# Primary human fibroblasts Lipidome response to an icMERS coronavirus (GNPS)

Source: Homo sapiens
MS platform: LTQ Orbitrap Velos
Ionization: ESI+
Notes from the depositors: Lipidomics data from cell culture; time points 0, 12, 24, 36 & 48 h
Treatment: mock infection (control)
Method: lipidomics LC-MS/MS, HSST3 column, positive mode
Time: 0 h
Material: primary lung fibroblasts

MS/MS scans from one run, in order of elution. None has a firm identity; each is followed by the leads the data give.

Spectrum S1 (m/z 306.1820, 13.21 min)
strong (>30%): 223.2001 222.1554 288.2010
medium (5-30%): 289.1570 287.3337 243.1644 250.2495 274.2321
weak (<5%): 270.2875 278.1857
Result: Best ion formula, uncertain: C16H24N3O3+. A better scan would help confirm this.

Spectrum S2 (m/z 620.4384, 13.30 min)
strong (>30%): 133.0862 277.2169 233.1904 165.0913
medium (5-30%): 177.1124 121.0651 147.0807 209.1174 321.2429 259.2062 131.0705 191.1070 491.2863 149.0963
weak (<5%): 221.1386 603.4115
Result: Tentatively CCCCCCCCc1ccc(OCCOCCOCCOCCOCCOCCOCCOCCOCCO)cc1 or a related isomer (C32H58O10, [M+NH4]+). Class: Benzene and substituted derivatives. Confidence 0.52.
Structure candidates for C32H58O10 [M+NH4]+, most likely first: Igepal CA, CC(C)(C)CC(C)(C)c1ccc(OCCOCCOCCOCCOCCOCCOCCOCCOCCO)cc1: 30%; CCCCCCCCc1ccc(OCCOCCOCCOCCOCCOCCOCCOCCOCCO)cc1: 14%; something else: 56%
Fragment ions: 121.0651: C8H9O+; 131.0705: C6H11O3+; 133.0862: C6H13O3+; 147.0807: C10H11O+; 149.0963: C10H13O+; 165.0913: C10H13O2+; 177.1124: C8H17O4+; 191.1070: C12H15O2+; 209.1174: C12H17O3+; 221.1386: C10H21O5+; 233.1904: C16H25O+; 259.2062: C18H27O+; 277.2169: C18H29O2+; 321.2429: C20H33O3+; 491.2863: C24H43O10+; 603.4115: C32H59O10+

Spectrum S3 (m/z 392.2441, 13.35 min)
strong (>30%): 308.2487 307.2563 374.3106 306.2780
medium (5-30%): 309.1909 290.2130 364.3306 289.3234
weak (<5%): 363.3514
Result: Best ion formula, uncertain: C22H34NO5+. A better scan would help confirm this. Some main peaks are unassigned, so the spectrum may be mixed.

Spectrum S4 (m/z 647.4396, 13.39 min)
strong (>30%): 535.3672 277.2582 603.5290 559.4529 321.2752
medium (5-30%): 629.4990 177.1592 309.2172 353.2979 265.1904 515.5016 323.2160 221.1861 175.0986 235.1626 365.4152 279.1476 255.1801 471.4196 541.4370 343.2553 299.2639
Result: Composition C34H63O11+; not identified further. A better scan would help confirm this. Some main peaks are unassigned, so the spectrum may be mixed.

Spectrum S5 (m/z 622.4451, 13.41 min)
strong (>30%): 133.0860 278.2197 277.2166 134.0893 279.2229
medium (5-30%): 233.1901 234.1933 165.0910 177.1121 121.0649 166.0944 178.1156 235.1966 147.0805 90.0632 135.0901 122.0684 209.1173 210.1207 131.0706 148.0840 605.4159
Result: Likely formula C32H58O10 ([M+NH4]+, ion C32H62NO10+). What was isolated is the M+2 isotope of that ion. Confidence 0.77.

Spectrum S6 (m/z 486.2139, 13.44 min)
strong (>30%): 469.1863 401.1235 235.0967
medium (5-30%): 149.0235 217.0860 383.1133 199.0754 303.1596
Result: Likely formula C26H28O8 ([M+NH4]+, ion C26H32NO8+). Confidence 0.79.
Structure candidates for C26H28O8 [M+NH4]+, most likely first: CC1(C)COC(=O)c2cccc(c2)C(=O)OCC(C)(C)COC(=O)c2cccc(c2)C(=O)OC1: 17%; CC1(C)COC(=O)c2ccc(cc2)C(=O)OCC(C)(C)COC(=O)c2ccc(cc2)C(=O)OC1: 16%; O=C1OCCCCCOC(=O)c2ccc(cc2)C(=O)OCCCCCOC(=O)c2ccc1cc2: 15%; CC1(C)COC(=O)c2ccccc2C(=O)OCC(C)(C)COC(=O)c2ccccc2C(=O)OC1: 4%; something else: 48%
Fragment ions: 149.0235: C8H5O3+; 199.0754: C13H11O2+; 217.0860: C13H13O3+; 235.0967: C13H15O4+; 303.1596: C18H23O4+; 383.1133: C21H19O7+; 401.1235: C21H21O8+; 469.1863: C26H29O8+

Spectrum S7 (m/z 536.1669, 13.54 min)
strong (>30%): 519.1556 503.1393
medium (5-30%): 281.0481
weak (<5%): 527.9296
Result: Likely siloxane background ion. A better scan would help confirm this. Confidence 0.93.

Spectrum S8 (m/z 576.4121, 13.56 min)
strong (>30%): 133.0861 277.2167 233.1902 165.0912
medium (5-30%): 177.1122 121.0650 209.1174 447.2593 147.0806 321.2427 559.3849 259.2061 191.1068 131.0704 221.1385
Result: Tentatively Anapoe-X-114, CC(C)(C)CC(C)(C)c1ccc(OCCOCCOCCOCCOCCOCCOCCOCCO)cc1 or a related isomer (C30H54O9, [M+NH4]+). Class: Benzene and substituted derivatives. Confidence 0.52.
Structure candidates for C30H54O9 [M+NH4]+, most likely first: Anapoe-X-114, CC(C)(C)CC(C)(C)c1ccc(OCCOCCOCCOCCOCCOCCOCCOCCO)cc1: 36%; something else: 64%
Fragment ions: 121.0650: C8H9O+; 131.0704: C6H11O3+; 133.0861: C6H13O3+; 147.0806: C10H11O+; 165.0912: C10H13O2+; 177.1122: C8H17O4+; 191.1068: C12H15O2+; 209.1174: C12H17O3+; 221.1385: C10H21O5+; 233.1902: C16H25O+; 259.2061: C18H27O+; 277.2167: C18H29O2+; 447.2593: C22H39O9+; 559.3849: C30H55O9+

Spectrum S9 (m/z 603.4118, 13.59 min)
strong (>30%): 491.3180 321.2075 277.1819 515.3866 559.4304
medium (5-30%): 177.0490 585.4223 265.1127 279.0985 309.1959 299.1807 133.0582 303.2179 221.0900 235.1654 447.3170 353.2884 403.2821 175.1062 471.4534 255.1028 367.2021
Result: Best ion formula, uncertain: C32H59O10+. A better scan would help confirm this.

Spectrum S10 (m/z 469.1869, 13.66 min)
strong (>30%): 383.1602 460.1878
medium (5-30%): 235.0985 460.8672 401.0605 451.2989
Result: Best ion formula, uncertain: C26H29O8+. A better scan would help confirm this. Some main peaks are unassigned, so the spectrum may be mixed.

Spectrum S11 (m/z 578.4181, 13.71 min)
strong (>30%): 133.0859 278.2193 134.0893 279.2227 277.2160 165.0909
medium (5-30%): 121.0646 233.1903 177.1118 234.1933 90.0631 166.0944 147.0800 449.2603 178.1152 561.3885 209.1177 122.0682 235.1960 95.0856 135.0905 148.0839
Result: Mass differences fit NH3 to 561.3885. Fragments with one fitting formula: 95.0856 C7H11+. No confident formula. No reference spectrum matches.

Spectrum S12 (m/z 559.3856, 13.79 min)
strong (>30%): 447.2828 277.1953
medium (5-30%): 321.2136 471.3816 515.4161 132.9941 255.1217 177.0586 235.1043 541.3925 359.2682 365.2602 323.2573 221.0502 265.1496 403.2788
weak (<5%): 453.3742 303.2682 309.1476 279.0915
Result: Composition C30H55O9+; not identified further. A better scan would help confirm this. Some main peaks are unassigned, so the spectrum may be mixed.

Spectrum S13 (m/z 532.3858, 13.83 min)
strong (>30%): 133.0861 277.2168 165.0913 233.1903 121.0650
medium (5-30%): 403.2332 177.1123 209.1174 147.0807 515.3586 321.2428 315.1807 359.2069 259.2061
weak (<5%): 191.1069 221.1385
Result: Tentatively CC(C)(C)CC(C)(C)c1ccc(OCCOCCOCCOCCOCCOCCOCCO)cc1 or a related isomer (C28H50O8, [M+NH4]+). Class: Benzene and substituted derivatives. Confidence 0.52.
Structure candidates for C28H50O8 [M+NH4]+, most likely first: CC(C)(C)CC(C)(C)c1ccc(OCCOCCOCCOCCOCCOCCOCCO)cc1: 43%; something else: 57%
Fragment ions: 121.0650: C8H9O+; 147.0807: C10H11O+; 165.0913: C10H13O2+; 191.1069: C12H15O2+; 209.1174: C12H17O3+; 233.1903: C16H25O+; 259.2061: C18H27O+; 277.2168: C18H29O2+; 315.1807: C16H27O6+; 359.2069: C18H31O7+; 403.2332: C20H35O8+; 515.3586: C28H51O8+

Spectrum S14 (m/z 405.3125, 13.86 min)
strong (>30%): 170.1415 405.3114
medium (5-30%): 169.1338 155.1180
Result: Formula candidates: C24H41N2O3+ (score 0.72, explains 100%). The first would be C24H40N2O3 as [M+H]+. Under C24H41N2O3+: fragments: 169.1338 C9H17N2O+, 155.1180 C8H15N2O+. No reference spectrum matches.

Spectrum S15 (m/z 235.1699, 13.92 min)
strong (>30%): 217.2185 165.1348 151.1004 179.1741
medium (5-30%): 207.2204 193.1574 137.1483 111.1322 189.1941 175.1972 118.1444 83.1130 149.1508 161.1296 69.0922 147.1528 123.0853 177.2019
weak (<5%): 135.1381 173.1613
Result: Composition C15H23O2+; not identified further. A better scan would help confirm this. Some main peaks are unassigned, so the spectrum may be mixed.
